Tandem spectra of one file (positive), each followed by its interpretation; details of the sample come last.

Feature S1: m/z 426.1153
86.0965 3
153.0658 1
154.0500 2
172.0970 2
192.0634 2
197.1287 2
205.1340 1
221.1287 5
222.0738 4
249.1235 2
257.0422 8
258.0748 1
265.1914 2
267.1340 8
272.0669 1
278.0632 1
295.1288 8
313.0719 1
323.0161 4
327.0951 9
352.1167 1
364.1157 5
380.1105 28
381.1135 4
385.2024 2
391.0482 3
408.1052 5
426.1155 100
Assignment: Likely formula C20H21NO8 ([M+Na]+, ion C20H21NNaO8+). Another ion of the same compound would help confirm this. (p = 0.82). RT 240 s.
Peak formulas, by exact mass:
  426.1155 precursor
  408.1052 C20H19NNaO7+
  380.1105 C19H19NNaO6+
  364.1157 C19H19NNaO5+
  327.0951 C14H17NO8+•
  323.0161 C15H8NaO7+
  257.0422 C12H10NaO5+
  222.0738 C9H13NNaO4+
  192.0634 C8H11NNaO3+
  172.0970 C8H14NO3+
  154.0500 C7H8NO3+
  86.0965 C5H12N+

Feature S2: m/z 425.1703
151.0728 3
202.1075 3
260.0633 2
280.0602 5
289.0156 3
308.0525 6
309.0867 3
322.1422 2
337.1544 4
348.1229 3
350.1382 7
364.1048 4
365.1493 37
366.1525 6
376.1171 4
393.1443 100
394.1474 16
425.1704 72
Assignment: Likely formula C23H24N2O6 ([M+H]+, ion C23H25N2O6+). (p = 0.86). RT 190 s.
Peak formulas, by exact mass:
  425.1704 precursor
  393.1443 C22H21N2O5+
  365.1493 C21H21N2O4+
  350.1382 C21H20NO4+
  280.0602 C16H10NO4+

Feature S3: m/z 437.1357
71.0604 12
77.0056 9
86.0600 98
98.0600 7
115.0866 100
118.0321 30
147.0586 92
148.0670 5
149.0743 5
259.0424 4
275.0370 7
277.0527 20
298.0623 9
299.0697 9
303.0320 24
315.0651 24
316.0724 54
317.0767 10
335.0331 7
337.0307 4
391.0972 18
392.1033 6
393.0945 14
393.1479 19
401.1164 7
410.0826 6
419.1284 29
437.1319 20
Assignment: Low-mass fragments fit 115.0866 C5H11N2O+, 98.0600 C5H8NO+, 86.0600 C4H8NO+, 71.0604 C3H7N2+. Candidate ion formulas, none certain: C18H26N2NaO7S+ (76% of fragment height). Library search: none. RT 247 s.

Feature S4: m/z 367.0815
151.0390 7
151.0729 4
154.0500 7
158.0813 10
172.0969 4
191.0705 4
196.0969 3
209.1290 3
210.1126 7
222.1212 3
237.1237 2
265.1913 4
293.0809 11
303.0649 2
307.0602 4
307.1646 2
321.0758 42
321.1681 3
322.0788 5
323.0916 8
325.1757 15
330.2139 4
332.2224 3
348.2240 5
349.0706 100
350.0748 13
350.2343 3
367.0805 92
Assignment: Likely formula C20H14O7 ([M+H]+, ion C20H15O7+). (p = 0.85). RT 245 s.
Peak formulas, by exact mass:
  367.0805 precursor
  349.0706 C20H13O6+
  323.0916 C19H15O5+
  321.0758 C19H13O5+
  307.0602 C18H11O5+
  293.0809 C18H13O4+
  151.0390 C8H7O3+

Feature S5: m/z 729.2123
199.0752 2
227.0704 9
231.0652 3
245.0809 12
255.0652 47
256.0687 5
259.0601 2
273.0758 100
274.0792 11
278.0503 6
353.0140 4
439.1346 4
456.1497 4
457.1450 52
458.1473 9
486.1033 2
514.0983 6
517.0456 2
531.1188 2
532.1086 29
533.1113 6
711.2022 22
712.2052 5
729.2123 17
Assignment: Precursor loses H2O to 711.2022. Candidate ion formulas, none certain: C34H37N2O16+ (97% of fragment height). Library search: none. RT 252 s.

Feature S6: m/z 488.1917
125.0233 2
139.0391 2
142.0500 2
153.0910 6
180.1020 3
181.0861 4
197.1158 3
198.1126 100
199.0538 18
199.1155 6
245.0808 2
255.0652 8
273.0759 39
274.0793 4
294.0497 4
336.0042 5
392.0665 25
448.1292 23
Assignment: Ion formula probably C25H30NO9+. (p = 0.59). RT 249 s.
Peak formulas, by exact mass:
  273.0759 C15H13O5+
  255.0652 C15H11O4+
  198.1126 C10H16NO3+
  153.0910 C9H13O2+

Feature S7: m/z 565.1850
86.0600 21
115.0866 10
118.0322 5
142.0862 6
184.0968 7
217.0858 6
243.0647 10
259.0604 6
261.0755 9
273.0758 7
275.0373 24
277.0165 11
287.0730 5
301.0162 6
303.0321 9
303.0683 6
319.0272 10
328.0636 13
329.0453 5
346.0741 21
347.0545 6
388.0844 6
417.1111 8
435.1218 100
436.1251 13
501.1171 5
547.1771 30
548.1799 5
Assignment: Ion formula probably C29H30ClN4O6+. (p = 0.59). RT 263 s.
Peak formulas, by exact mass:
  435.1218 C23H20ClN4O3+
  388.0844 C22H15ClN3O2+
  346.0741 C20H13ClN3O+
  328.0636 C20H11ClN3+
  303.0683 C19H12ClN2+
  275.0373 C17H8ClN2+
  259.0604 C14H11O5+
  184.0968 C9H14NO3+
  142.0862 C7H12NO2+
  115.0866 C5H11N2O+
  86.0600 C4H8NO+

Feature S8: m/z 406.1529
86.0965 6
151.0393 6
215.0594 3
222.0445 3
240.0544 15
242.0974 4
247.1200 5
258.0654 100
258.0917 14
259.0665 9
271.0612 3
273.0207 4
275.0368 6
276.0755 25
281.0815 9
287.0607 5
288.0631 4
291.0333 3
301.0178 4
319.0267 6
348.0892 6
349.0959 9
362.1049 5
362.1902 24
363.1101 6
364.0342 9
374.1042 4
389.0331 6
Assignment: Low-mass fragments fit 86.0965 C5H12N+. Candidate ion formulas, none certain: C20H25ClN3O4+ (62% of fragment height). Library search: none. RT 199 s.

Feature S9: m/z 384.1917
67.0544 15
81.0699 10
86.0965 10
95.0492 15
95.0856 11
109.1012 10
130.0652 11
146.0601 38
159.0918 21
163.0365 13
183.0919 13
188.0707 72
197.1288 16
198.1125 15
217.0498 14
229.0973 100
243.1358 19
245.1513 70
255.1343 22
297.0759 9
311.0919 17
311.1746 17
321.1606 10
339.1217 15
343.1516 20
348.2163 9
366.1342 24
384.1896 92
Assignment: Likely formula C21H25N3O4 ([M+H]+, ion C21H26N3O4+). (p = 0.89). RT 266 s.
Peak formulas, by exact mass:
  384.1896 precursor
  343.1516 C18H21N3O4+•
  321.1606 C20H21N2O2+
  311.1746 C19H23N2O2+
  255.1343 C12H19N2O4+
  243.1358 C14H17N3O+•
  229.0973 C13H13N2O2+
  217.0498 C12H9O4+
  198.1125 C10H16NO3+
  197.1288 C10H17N2O2+
  188.0707 C11H10NO2+
  183.0919 C12H11N2+
  159.0918 C10H11N2+
  146.0601 C9H8NO+
  130.0652 C9H8N+
  109.1012 C8H13+
  95.0856 C7H11+
  95.0492 C6H7O+
  86.0965 C5H12N+
  81.0699 C6H9+
  67.0544 C5H7+

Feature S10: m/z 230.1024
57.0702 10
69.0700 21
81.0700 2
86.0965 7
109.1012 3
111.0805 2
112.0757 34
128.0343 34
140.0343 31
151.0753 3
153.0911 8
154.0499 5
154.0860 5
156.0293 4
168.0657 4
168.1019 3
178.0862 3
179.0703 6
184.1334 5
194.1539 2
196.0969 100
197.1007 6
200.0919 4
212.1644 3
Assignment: Ion formula probably C10H16NO5+. (p = 0.83). RT 199 s.
Peak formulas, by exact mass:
  154.0860 C8H12NO2+
  154.0499 C7H8NO3+
  153.0911 C9H13O2+
  140.0343 C6H6NO3+
  128.0343 C5H6NO3+
  112.0757 C6H10NO+
  86.0965 C5H12N+
  69.0700 C5H9+
  57.0702 C4H9+

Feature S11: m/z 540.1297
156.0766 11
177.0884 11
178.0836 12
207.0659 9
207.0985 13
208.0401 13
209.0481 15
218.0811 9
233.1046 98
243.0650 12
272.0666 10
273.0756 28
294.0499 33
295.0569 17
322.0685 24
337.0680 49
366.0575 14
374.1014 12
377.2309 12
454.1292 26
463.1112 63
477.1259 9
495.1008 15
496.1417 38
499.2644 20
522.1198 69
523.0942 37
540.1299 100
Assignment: The ion is C30H22NO9+. A better scan would help confirm this. RT 267 s.

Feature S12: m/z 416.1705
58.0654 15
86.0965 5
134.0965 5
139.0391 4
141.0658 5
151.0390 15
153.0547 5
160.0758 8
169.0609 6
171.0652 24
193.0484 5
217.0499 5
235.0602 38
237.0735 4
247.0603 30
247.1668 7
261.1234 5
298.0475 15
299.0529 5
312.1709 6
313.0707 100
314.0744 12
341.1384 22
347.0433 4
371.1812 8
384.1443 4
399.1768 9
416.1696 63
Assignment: Ion formula probably C22H26NO7+. A better scan would help confirm this. (p = 0.71). RT 246 s.
Peak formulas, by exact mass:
  416.1696 precursor
  384.1443 C21H22NO6+
  341.1384 C20H21O5+
  313.0707 C17H13O6+
  298.0475 C16H10O6+•
  247.0603 C13H11O5+
  235.0602 C12H11O5+
  217.0499 C12H9O4+
  171.0652 C8H11O4+
  160.0758 C10H10NO+
  153.0547 C8H9O3+
  151.0390 C8H7O3+
  134.0965 C9H12N+
  86.0965 C5H12N+
  58.0654 C3H8N+

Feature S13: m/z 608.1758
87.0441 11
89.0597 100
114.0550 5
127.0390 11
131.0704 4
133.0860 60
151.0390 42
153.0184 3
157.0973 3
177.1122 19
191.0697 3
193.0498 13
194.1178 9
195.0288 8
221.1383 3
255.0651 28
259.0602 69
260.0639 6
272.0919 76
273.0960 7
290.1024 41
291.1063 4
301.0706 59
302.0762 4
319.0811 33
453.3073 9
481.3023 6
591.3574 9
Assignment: Low-mass fragments fit 133.0860 C6H13O3+, 127.0390 C6H7O3+, 89.0597 C4H9O2+, 87.0441 C4H7O2+. Possible markers: 133.0860 (polyethylene glycol unit), 89.0597 (polyethylene glycol unit). Candidate ion formulas, none certain: C31H30NO12+ (87% of fragment height). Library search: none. RT 196 s.

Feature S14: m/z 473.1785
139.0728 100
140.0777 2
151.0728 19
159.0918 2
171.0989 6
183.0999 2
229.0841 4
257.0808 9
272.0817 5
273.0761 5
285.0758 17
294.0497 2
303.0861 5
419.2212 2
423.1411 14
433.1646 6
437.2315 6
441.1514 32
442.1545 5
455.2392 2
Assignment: Ion formula probably C23H30NaO9+. A better scan would help confirm this. (p = 0.74). RT 229 s.
Peak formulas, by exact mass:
  441.1514 C22H26NaO8+
  303.0861 C16H15O6+
  285.0758 C16H13O5+
  273.0761 C15H13O5+
  257.0808 C15H13O4+
  171.0989 C7H16NaO3+
  151.0728 C7H12NaO2+
  139.0728 C6H12NaO2+

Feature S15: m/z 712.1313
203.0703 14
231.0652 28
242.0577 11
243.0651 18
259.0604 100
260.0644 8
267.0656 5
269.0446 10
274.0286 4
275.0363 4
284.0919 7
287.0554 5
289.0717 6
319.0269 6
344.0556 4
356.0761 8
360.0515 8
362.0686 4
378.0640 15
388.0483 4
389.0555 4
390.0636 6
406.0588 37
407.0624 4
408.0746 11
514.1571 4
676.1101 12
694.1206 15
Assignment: Precursor loses H2O to 694.1206, 2 H2O to 676.1101. Formula: undetermined. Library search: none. RT 247 s.

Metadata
Species: Alternaria
Instrument: Q Exactive
Preparation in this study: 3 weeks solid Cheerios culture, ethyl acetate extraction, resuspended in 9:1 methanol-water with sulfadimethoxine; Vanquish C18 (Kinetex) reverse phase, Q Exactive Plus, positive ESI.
Extract: ethyl acetate
Time: 3 weeks
Method: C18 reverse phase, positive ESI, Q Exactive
Material: fungal culture extract
Dataset: Chemical and Genetic Fungal Diversity
Keywords: LCMS, ALTERNARIA
